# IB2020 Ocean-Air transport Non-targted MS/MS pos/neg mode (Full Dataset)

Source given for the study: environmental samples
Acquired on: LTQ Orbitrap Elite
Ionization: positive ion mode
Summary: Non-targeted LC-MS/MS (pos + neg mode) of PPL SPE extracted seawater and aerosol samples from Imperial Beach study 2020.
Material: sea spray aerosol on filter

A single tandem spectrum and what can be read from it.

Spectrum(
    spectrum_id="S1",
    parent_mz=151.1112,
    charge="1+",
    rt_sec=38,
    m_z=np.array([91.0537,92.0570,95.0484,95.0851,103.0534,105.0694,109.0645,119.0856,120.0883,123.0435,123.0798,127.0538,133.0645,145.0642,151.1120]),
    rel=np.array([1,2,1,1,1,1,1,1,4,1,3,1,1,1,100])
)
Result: Ion formula C10H15O+; adduct and structure open.
